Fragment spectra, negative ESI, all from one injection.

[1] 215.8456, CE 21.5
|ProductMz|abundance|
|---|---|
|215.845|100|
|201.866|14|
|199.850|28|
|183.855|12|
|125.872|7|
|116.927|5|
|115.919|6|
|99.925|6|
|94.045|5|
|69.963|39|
Reads as inorganic or metal-containing ion. Eluted at 150 s.

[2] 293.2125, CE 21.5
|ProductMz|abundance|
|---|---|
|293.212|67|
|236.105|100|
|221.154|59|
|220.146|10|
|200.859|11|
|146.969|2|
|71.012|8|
Tentative composition C18H29O3-. The call may need more than this one scan. The spectrum may be mixed. Eluted at 150 s.

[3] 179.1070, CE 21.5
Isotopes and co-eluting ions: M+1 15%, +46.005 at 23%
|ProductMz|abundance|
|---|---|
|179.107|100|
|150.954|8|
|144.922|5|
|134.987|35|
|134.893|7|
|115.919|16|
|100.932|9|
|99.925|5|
Reads as inorganic or metal-containing ion. Eluted at 150 s.

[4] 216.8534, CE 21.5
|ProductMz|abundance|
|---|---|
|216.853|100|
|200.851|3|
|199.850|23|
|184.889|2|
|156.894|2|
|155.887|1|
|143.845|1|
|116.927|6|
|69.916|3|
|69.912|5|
Reads as inorganic or metal-containing ion. Eluted at 151 s.

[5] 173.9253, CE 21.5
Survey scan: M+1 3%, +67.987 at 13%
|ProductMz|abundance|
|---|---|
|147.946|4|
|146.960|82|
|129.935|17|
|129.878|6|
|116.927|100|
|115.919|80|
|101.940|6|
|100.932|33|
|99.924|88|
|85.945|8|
Reads as inorganic or metal-containing ion. Eluted at 150 s.

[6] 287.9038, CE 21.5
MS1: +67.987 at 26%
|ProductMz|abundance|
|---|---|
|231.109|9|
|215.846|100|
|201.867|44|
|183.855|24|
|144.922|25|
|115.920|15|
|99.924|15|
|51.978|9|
Reads as inorganic or metal-containing ion. Eluted at 149 s.

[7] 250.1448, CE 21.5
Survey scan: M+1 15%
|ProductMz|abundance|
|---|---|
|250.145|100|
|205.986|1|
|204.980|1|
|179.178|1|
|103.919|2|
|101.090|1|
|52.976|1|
Reads as inorganic or metal-containing ion. A better scan would help confirm this. Eluted at 151 s.

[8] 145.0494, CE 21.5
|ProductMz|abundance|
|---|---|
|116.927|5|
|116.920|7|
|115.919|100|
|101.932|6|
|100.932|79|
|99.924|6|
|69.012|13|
Reads as inorganic or metal-containing ion. The spectrum may be mixed. Eluted at 151 s.

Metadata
Species: Solanum lycopersicum
MS platform: Thermo Q Exactive Plus Orbitrap
Study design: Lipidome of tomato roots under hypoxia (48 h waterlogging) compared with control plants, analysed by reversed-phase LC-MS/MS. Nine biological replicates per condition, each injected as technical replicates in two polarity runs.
Treatment: control (no waterlogging)
Method: C30 reversed phase, negative mode
Extract: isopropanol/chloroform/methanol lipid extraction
Material: roots
Strain: Moneymaker
Dataset: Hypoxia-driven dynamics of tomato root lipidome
